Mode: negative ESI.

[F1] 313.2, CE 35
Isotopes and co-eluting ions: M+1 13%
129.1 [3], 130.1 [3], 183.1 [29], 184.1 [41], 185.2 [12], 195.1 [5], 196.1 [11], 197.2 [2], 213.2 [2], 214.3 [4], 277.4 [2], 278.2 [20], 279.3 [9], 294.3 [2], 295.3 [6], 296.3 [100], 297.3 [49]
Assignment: Tentative composition C18H33O4-. The call may need more than this one scan. RT = 4681 s

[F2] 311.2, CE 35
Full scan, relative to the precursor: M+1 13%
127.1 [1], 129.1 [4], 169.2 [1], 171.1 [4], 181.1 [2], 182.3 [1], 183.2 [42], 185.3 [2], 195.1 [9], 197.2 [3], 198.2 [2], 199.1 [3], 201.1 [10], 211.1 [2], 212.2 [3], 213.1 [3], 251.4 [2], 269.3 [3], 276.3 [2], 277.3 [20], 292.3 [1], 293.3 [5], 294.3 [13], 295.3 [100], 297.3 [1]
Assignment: Tentative composition C18H31O4-. The call may need more than this one scan. RT = 4661 s

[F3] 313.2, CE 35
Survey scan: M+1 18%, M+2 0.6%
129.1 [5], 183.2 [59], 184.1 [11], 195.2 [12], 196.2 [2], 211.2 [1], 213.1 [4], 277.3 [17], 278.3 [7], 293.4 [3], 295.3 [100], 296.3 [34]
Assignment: Tentative composition C18H33O4-. The call may need more than this one scan. RT = 4670 s

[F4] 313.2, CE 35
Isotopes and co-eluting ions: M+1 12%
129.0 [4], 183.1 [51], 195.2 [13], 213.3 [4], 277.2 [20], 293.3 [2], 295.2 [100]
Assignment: Tentative composition C18H33O4-. The call may need more than this one scan. RT = 4685 s

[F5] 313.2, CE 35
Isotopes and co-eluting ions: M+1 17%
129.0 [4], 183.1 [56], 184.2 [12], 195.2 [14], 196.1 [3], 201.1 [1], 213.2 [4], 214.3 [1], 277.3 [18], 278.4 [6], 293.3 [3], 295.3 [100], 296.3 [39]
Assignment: Tentative composition C18H33O4-. The call may need more than this one scan. RT = 4667 s

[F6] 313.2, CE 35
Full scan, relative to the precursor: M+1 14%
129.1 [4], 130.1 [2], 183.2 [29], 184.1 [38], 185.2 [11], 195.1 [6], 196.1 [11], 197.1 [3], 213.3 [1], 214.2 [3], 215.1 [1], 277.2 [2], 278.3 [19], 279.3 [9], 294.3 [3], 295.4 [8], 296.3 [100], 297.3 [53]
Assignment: Tentative composition C18H33O4-. The call may need more than this one scan. RT = 4678 s

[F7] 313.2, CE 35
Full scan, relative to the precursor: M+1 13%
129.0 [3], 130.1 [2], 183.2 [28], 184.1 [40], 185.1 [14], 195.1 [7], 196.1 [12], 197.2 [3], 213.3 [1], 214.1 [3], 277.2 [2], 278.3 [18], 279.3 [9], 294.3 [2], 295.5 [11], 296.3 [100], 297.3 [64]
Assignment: Tentative composition C18H33O4-. The call may need more than this one scan. RT = 4679 s

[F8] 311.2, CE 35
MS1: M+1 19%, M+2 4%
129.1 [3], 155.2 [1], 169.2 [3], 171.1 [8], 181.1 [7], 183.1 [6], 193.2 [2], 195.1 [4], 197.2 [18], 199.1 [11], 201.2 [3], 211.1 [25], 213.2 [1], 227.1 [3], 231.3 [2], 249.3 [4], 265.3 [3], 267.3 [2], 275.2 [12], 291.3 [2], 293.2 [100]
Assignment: Tentative composition C18H31O4-. The call may need more than this one scan. RT = 4672 s

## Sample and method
Listed for the study as a whole: food metagenome, blank sample
Instrument: LTQ-FT (Thermo Fisher Scientific)
Sample metadata: food: Pork hum; organism: food metagenome
Dataset: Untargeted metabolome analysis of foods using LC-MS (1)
